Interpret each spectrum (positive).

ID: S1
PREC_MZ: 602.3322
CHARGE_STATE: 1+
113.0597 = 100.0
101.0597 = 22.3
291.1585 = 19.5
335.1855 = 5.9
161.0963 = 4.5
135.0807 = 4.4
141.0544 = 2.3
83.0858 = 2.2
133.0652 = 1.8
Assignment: Tentatively C=C(C)C(=O)OCCOCCOCCOc1ccc(C(C)(C)c2ccc(OCCOCCOC(=O)C(=C)C)cc2)cc1 (C33H44O9, [M+NH4]+). Class: Benzene and substituted derivatives. RT 380 s.
Peak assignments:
- 101.0597: C5H9O2+
- 113.0597: C6H9O2+
- 135.0807: C9H11O+
- 161.0963: C11H13O+
- 291.1585: C17H23O4+
- 335.1855: C19H27O5+
Chance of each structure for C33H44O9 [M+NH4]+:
- 0.66 C=C(C)C(=O)OCCOCCOCCOc1ccc(C(C)(C)c2ccc(OCCOCCOC(=O)C(=C)C)cc2)cc1
- 0.34 not listed

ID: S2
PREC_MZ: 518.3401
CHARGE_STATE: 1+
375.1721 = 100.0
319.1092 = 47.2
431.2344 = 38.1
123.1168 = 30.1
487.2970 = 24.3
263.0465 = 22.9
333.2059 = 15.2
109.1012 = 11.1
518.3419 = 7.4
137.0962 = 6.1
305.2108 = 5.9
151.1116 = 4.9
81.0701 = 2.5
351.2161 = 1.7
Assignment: Precursor loses CH5N to 487.2970. Fragments with one fitting formula: 137.0962 C9H13O+, 123.1168 C9H15+, 109.1012 C8H13+. Formula: undetermined. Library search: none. RT 381 s.

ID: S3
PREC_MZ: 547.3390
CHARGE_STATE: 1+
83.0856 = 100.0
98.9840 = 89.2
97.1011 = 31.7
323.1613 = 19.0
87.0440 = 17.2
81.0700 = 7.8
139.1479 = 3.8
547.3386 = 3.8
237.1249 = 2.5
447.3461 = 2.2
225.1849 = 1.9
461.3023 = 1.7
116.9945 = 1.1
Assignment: C28H52O8P+; most likely C28H51O8P as [M+H]+. No structure assigned. Class: Organic phosphoric acids and derivatives. RT 382 s.
Peak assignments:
- 81.0700: C6H9+
- 83.0856: C6H11+
- 87.0440: C4H7O2+
- 97.1011: C7H13+
- 98.9840: H4O4P+
- 323.1613: C14H28O6P+
- 547.3386: precursor
Chance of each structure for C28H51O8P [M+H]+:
- 0.48 C=C(C)C(=O)OCCCCCCCCCCOP(=O)(O)OCCCCCCCCCCOC(=O)C(=C)C
- 0.17 CC=CC(=O)OCCCCCCCCCCOP(=O)(O)OCCCCCCCCCCOC(=O)C=CC
- 0.35 not listed

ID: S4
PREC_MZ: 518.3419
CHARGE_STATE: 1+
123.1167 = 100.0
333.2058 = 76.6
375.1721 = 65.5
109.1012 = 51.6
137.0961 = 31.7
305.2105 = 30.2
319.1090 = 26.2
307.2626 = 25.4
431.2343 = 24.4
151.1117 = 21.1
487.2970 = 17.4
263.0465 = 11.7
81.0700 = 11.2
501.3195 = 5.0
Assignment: Fragments with one fitting formula: 151.1117 C10H15O+, 137.0961 C9H13O+, 123.1167 C9H15+, 109.1012 C8H13+, 81.0700 C6H9+. Formula: undetermined. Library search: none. RT 383 s.

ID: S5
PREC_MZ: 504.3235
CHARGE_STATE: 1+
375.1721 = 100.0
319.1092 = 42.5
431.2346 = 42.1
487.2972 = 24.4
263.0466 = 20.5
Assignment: Tentatively CC(C)(C)c1cc2c(c(C(C)(C)C)c1)OP(=O)(O)Oc1c(cc(C(C)(C)C)cc1C(C)(C)C)C2 (C29H43O4P, [M+NH4]+). RT 384 s.
Peak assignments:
- 263.0466: C13H12O4P+
- 319.1092: C17H20O4P+
- 375.1721: C21H28O4P+
- 431.2346: C25H36O4P+ loss of C4H11N
- 487.2972: C29H44O4P+ loss of NH3
Chance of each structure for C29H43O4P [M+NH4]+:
- 0.63 CC(C)(C)c1cc2c(c(C(C)(C)C)c1)OP(=O)(O)Oc1c(cc(C(C)(C)C)cc1C(C)(C)C)C2
- 0.37 not listed

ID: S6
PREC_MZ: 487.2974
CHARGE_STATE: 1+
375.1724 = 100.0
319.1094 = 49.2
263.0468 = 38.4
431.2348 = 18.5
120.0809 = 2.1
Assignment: Tentatively CC(C)(C)c1cc2c(c(C(C)(C)C)c1)OP(=O)(O)Oc1c(cc(C(C)(C)C)cc1C(C)(C)C)C2 (C29H43O4P, [M+H]+). Class: Organic phosphoric acids and derivatives. RT 385 s.
Peak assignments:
- 263.0468: C13H12O4P+
- 319.1094: C17H20O4P+
- 375.1724: C21H28O4P+
- 431.2348: C25H36O4P+ loss of C4H8
Chance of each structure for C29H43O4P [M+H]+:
- 0.54 CC(C)(C)c1cc2c(c(C(C)(C)C)c1)OP(=O)(O)Oc1c(cc(C(C)(C)C)cc1C(C)(C)C)C2
- 0.04 CC(C)(C)c1ccc2c(C(C)(C)C)c1Cc1c(C(C)(C)C)ccc(c1C(C)(C)C)OP(=O)(O)O2
- 0.04 COP1(=O)Oc2c(cc(C(C)(C)C)cc2C(C)(C)C)-c2cc(C(C)(C)C)cc(C(C)(C)C)c2O1
- 0.04 CC(C)(C)c1cc2c(c(C(C)(C)C)c1)Cc1c(cc(C(C)(C)C)cc1C(C)(C)C)OP(=O)(O)O2
- 0.34 not listed

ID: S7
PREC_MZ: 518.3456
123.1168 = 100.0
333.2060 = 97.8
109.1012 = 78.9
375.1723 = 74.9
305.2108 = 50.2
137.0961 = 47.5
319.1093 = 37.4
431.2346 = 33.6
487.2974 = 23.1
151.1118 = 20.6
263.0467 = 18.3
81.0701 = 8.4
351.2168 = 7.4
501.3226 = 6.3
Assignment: Fragments with one fitting formula: 151.1118 C10H15O+, 137.0961 C9H13O+, 123.1168 C9H15+, 109.1012 C8H13+, 81.0701 C6H9+. Ranked ion formulas (unconfirmed): C30H48NO6+ (68% of fragment height). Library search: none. RT 387 s.

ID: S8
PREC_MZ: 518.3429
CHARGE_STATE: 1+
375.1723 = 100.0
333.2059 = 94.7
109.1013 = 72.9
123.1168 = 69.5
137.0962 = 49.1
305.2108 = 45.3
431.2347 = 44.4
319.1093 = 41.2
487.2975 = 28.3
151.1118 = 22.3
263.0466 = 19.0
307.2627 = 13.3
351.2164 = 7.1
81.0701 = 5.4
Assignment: Fragments with one fitting formula: 151.1118 C10H15O+, 137.0962 C9H13O+, 123.1168 C9H15+, 109.1013 C8H13+, 81.0701 C6H9+. Formula: undetermined. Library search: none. RT 388 s.

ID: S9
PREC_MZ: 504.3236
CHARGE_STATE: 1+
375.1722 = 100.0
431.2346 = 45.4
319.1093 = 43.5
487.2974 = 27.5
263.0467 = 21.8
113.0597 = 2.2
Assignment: Tentatively CC(C)(C)c1cc2c(c(C(C)(C)C)c1)OP(=O)(O)Oc1c(cc(C(C)(C)C)cc1C(C)(C)C)C2 (C29H43O4P, [M+NH4]+). RT 390 s.
Peak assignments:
- 263.0467: C13H12O4P+
- 319.1093: C17H20O4P+
- 375.1722: C21H28O4P+
- 431.2346: C25H36O4P+ loss of C4H11N
- 487.2974: C29H44O4P+ loss of NH3
Chance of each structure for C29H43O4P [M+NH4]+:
- 0.63 CC(C)(C)c1cc2c(c(C(C)(C)C)c1)OP(=O)(O)Oc1c(cc(C(C)(C)C)cc1C(C)(C)C)C2
- 0.37 not listed

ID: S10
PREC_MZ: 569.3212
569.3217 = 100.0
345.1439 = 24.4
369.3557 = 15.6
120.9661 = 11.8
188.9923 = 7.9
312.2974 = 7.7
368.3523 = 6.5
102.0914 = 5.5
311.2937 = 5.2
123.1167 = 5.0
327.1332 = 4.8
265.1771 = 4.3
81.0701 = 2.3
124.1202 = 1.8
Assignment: [M+Na]+ of C28H51O8P; a weak lead is C=C(C)C(=O)OCCCCCCCCCCOP(=O)(O)OCCCCCCCCCCOC(=O)C(=C)C or something close to it. RT 390 s.
Peak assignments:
- 81.0701: C6H9+
- 123.1167: C9H15+
- 188.9923: C4H7NaO5P+
- 265.1771: C14H26NaO3+
- 311.2937: C20H39O2+
- 327.1332: C14H25NaO5P+
- 345.1439: C14H27NaO6P+
- 569.3217: precursor
Chance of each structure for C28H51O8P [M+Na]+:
- 0.40 C=C(C)C(=O)OCCCCCCCCCCOP(=O)(O)OCCCCCCCCCCOC(=O)C(=C)C
- 0.04 CC=CC(=O)OCCCCCCCCCCOP(=O)(O)OCCCCCCCCCCOC(=O)C=CC
- 0.04 C=C(C)C(=O)OC(CCCCCCCC)COP(=O)(O)OCC(CCCCCCCC)OC(=O)C(=C)C
- 0.52 not listed

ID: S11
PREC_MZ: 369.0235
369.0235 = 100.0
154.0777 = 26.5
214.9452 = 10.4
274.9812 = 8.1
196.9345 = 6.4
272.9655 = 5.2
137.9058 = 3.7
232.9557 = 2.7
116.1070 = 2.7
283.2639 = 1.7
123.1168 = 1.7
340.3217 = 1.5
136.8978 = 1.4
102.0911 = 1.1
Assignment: Reads as inorganic or metal-containing ion. RT 391 s.

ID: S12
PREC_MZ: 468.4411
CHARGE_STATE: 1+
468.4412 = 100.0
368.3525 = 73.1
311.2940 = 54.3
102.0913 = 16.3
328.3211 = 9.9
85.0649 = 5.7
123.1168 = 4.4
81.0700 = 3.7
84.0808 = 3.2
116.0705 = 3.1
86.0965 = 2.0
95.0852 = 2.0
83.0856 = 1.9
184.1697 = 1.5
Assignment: Likely CCCCCCCCCCCCCCCCCC(=O)OCCN1C(C)(C)CC(O)CC1(C)C or a close isomer (C29H57NO3, [M+H]+). Class: Fatty Acyls. RT 392 s.
Peak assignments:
- 81.0700: C6H9+
- 84.0808: C5H10N+
- 85.0649: C5H9O+
- 102.0913: C5H12NO+
- 116.0705: C5H10NO2+
- 123.1168: C9H15+
- 311.2940: C20H39O2+
- 328.3211: C20H42NO2+
- 368.3525: C23H46NO2+
- 468.4412: precursor
Chance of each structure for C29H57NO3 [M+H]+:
- 0.71 CCCCCCCCCCCCCCCCCC(=O)OCCN1C(C)(C)CC(O)CC1(C)C
- 0.29 not listed

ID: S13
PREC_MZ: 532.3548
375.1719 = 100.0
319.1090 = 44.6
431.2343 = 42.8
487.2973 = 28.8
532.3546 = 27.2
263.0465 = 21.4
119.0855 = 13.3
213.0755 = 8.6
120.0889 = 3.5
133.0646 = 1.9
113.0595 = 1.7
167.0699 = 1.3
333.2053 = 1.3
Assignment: Ion formula probably C31H48NO6+. The selected precursor is its M+2 isotope peak. RT 393 s.

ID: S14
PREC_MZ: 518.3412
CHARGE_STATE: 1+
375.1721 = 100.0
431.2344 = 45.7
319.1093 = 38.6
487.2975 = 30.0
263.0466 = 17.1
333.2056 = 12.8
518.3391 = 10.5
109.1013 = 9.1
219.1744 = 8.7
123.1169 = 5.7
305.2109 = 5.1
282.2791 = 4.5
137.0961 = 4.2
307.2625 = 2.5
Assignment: Fragments with one fitting formula: 123.1169 C9H15+, 109.1013 C8H13+. Formula: undetermined. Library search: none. RT 393 s.

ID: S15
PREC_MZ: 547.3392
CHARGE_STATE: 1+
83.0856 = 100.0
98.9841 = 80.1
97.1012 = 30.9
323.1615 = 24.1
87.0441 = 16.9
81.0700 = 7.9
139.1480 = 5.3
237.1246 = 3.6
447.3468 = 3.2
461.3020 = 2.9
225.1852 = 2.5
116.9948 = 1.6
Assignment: C28H52O8P+; most likely C28H51O8P as [M+H]+. No structure assigned. Class: Organic phosphoric acids and derivatives. RT 394 s.
Peak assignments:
- 81.0700: C6H9+
- 83.0856: C6H11+
- 87.0441: C4H7O2+
- 97.1012: C7H13+
- 98.9841: H4O4P+
- 139.1480: C10H19+
- 323.1615: C14H28O6P+
Chance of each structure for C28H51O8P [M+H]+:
- 0.48 C=C(C)C(=O)OCCCCCCCCCCOP(=O)(O)OCCCCCCCCCCOC(=O)C(=C)C
- 0.17 CC=CC(=O)OCCCCCCCCCCOP(=O)(O)OCCCCCCCCCCOC(=O)C=CC
- 0.35 not listed

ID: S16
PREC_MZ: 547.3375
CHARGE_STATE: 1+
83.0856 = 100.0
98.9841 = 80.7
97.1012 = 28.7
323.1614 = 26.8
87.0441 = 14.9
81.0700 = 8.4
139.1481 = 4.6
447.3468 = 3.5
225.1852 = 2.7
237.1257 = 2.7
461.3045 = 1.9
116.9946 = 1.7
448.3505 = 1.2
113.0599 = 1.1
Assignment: C28H52O8P+; most likely C28H51O8P as [M+H]+. No structure assigned. Class: Organic phosphoric acids and derivatives. RT 396 s.
Peak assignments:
- 81.0700: C6H9+
- 83.0856: C6H11+
- 87.0441: C4H7O2+
- 97.1012: C7H13+
- 98.9841: H4O4P+
- 139.1481: C10H19+
- 323.1614: C14H28O6P+
Chance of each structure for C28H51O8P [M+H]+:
- 0.48 C=C(C)C(=O)OCCCCCCCCCCOP(=O)(O)OCCCCCCCCCCOC(=O)C(=C)C
- 0.17 CC=CC(=O)OCCCCCCCCCCOP(=O)(O)OCCCCCCCCCCOC(=O)C=CC
- 0.35 not listed

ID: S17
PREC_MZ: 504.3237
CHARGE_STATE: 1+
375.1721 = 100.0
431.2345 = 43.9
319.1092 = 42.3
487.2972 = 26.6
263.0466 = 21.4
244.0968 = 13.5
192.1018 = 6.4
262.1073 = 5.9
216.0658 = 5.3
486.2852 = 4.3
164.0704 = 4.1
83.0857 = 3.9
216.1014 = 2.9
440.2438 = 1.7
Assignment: Tentatively CC(C)(C)c1cc2c(c(C(C)(C)C)c1)OP(=O)(O)Oc1c(cc(C(C)(C)C)cc1C(C)(C)C)C2 (C29H43O4P, [M+NH4]+). RT 396 s.
Peak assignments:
- 263.0466: C13H12O4P+
- 319.1092: C17H20O4P+
- 375.1721: C21H28O4P+
- 431.2345: C25H36O4P+ loss of C4H11N
- 487.2972: C29H44O4P+ loss of NH3
Chance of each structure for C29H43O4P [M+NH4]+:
- 0.62 CC(C)(C)c1cc2c(c(C(C)(C)C)c1)OP(=O)(O)Oc1c(cc(C(C)(C)C)cc1C(C)(C)C)C2
- 0.38 not listed

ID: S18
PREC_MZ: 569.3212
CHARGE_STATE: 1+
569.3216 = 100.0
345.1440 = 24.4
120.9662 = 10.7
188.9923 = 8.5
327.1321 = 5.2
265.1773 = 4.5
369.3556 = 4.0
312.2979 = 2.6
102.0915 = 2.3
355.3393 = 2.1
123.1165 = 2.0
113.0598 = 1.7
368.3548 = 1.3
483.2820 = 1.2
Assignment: [M+Na]+ of C28H51O8P; a weak lead is C=C(C)C(=O)OCCCCCCCCCCOP(=O)(O)OCCCCCCCCCCOC(=O)C(=C)C or something close to it. RT 396 s.
Peak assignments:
- 113.0598: C6H9O2+
- 123.1165: C9H15+
- 188.9923: C4H7NaO5P+
- 265.1773: C14H26NaO3+
- 327.1321: C14H25NaO5P+
- 345.1440: C14H27NaO6P+
- 569.3216: precursor
Chance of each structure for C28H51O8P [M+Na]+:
- 0.40 C=C(C)C(=O)OCCCCCCCCCCOP(=O)(O)OCCCCCCCCCCOC(=O)C(=C)C
- 0.04 CC=CC(=O)OCCCCCCCCCCOP(=O)(O)OCCCCCCCCCCOC(=O)C=CC
- 0.04 C=C(C)C(=O)OC(CCCCCCCC)COP(=O)(O)OCC(CCCCCCCC)OC(=O)C(=C)C
- 0.52 not listed

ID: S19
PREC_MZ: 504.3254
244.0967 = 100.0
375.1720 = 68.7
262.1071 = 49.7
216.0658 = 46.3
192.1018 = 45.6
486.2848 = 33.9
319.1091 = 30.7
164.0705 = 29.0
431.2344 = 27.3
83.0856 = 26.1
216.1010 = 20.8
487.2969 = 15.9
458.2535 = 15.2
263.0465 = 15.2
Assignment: Ion formula probably C29H47NO4P+. This scan alone may not settle the call. RT 398 s.

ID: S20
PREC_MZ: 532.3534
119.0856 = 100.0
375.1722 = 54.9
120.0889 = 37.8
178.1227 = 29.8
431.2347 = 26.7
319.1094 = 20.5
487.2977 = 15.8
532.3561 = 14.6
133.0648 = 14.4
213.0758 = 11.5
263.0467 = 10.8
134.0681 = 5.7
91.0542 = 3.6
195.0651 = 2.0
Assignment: Precursor loses C2H7N to 487.2977. Fragments with one fitting formula: 119.0856 C9H11+. Formula: undetermined. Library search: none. RT 398 s.

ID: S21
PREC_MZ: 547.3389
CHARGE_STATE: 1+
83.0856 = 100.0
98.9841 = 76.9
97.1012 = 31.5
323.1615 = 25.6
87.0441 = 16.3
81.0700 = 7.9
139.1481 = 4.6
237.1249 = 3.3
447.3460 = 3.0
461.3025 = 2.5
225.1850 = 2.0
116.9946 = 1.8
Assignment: C28H52O8P+; most likely C28H51O8P as [M+H]+. No structure assigned. Class: Organic phosphoric acids and derivatives. RT 400 s.
Peak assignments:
- 81.0700: C6H9+
- 83.0856: C6H11+
- 87.0441: C4H7O2+
- 97.1012: C7H13+
- 98.9841: H4O4P+
- 139.1481: C10H19+
- 323.1615: C14H28O6P+
Chance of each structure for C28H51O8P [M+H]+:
- 0.48 C=C(C)C(=O)OCCCCCCCCCCOP(=O)(O)OCCCCCCCCCCOC(=O)C(=C)C
- 0.17 CC=CC(=O)OCCCCCCCCCCOP(=O)(O)OCCCCCCCCCCOC(=O)C=CC
- 0.35 not listed

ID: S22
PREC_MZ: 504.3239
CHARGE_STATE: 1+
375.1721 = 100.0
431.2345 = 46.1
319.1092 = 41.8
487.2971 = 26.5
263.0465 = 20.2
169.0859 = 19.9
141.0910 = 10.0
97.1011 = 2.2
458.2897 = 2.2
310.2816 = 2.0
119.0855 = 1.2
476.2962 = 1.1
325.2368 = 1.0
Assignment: Tentatively CC(C)(C)c1cc2c(c(C(C)(C)C)c1)OP(=O)(O)Oc1c(cc(C(C)(C)C)cc1C(C)(C)C)C2 (C29H43O4P, [M+NH4]+). RT 406 s.
Peak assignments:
- 263.0465: C13H12O4P+
- 319.1092: C17H20O4P+
- 375.1721: C21H28O4P+
- 431.2345: C25H36O4P+ loss of C4H11N
- 487.2971: C29H44O4P+ loss of NH3
Chance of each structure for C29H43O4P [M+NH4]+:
- 0.62 CC(C)(C)c1cc2c(c(C(C)(C)C)c1)OP(=O)(O)Oc1c(cc(C(C)(C)C)cc1C(C)(C)C)C2
- 0.38 not listed

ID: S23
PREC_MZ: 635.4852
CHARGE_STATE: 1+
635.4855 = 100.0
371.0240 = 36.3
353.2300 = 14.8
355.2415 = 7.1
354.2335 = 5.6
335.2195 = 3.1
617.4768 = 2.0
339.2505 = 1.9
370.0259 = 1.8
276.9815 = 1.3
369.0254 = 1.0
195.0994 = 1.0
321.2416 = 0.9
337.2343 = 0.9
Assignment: Composition C36H68NaO7+; not identified further. RT 410 s.

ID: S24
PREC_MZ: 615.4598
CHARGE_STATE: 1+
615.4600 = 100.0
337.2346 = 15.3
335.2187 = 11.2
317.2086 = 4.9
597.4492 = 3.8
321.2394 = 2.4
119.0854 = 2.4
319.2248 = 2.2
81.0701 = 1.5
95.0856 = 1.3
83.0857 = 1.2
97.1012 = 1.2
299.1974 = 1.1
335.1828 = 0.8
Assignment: C36H64NaO6+; most likely C36H64O6 as [M+Na]+. No structure assigned. RT 416 s.
Peak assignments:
- 81.0701: C6H9+
- 83.0857: C6H11+
- 95.0856: C7H11+
- 97.1012: C7H13+
- 119.0854: C9H11+
- 299.1974: C18H28NaO2+
- 317.2086: C18H30NaO3+
- 319.2248: C18H32NaO3+
- 321.2394: C18H34NaO3+
- 335.1828: C17H28NaO5+
- 335.2187: C18H32NaO4+
- 337.2346: C18H34NaO4+
- 597.4492: C36H62NaO5+ loss of H2O
- 615.4600: precursor

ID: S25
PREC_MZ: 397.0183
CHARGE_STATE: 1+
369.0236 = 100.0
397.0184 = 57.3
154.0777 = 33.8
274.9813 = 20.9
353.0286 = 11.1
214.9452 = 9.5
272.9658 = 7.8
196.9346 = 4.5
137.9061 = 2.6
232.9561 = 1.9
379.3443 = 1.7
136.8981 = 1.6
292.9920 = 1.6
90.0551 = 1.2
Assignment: Precursor loses CO to 369.0236, CO2 to 353.0286. Ranked ion formulas (unconfirmed): C19H14BrN2O3+ (88% of fragment height). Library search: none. RT 421 s.

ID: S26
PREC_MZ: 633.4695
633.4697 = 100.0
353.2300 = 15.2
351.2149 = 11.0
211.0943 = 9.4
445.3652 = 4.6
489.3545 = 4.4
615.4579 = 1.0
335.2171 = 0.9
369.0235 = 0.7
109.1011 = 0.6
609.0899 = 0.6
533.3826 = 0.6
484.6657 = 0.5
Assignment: Ion formula probably C36H66NaO7+. RT 425 s.
Peak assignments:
- 109.1011: C8H13+
- 211.0943: C9H16NaO4+
- 353.2300: C18H34NaO5+
- 445.3652: C27H50NaO3+
- 489.3545: C28H50NaO5+
- 615.4579: C36H64NaO6+ loss of H2O
- 633.4697: precursor

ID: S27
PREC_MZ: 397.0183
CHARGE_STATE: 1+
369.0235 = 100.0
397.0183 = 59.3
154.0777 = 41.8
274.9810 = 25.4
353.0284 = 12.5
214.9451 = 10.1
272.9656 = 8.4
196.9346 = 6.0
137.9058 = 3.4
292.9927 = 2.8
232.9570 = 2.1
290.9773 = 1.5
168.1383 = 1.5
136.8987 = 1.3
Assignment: Precursor loses CO to 369.0235, CO2 to 353.0284. Ranked ion formulas (unconfirmed): C19H14BrN2O3+ (87% of fragment height). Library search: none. RT 434 s.

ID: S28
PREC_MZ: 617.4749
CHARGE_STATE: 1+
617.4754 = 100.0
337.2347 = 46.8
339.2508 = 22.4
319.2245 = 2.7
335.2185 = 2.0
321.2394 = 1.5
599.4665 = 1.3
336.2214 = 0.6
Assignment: Ion formula probably C36H66NaO6+. RT 434 s.
Peak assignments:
- 319.2245: C18H32NaO3+
- 335.2185: C18H32NaO4+
- 337.2347: C18H34NaO4+
- 339.2508: C18H36NaO4+
- 617.4754: precursor

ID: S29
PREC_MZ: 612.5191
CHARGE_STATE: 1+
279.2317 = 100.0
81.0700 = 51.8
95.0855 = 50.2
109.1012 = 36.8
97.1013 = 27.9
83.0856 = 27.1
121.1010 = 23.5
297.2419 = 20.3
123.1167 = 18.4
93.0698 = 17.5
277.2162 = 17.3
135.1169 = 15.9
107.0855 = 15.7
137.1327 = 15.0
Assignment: C36H70NO6+; most likely C36H66O6 as [M+NH4]+. No structure assigned. RT 436 s.
Peak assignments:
- 81.0700: C6H9+
- 83.0856: C6H11+
- 93.0698: C7H9+
- 95.0855: C7H11+
- 97.1013: C7H13+
- 107.0855: C8H11+
- 109.1012: C8H13+
- 121.1010: C9H13+
- 123.1167: C9H15+
- 135.1169: C10H15+
- 137.1327: C10H17+
- 277.2162: C18H29O2+
- 279.2317: C18H31O2+
- 297.2419: C18H33O3+

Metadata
Sample origin: Homo sapiens
Instrument: Q Exactive
Preparation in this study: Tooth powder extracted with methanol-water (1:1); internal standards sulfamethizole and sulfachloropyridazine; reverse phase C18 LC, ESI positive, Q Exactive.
Extract: methanol-water (1:1)
Clinical group: no disease reported
Method: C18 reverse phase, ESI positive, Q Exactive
Material: tooth powder
Study: phase2 1000 teeth
Tags: Teeth, Stains
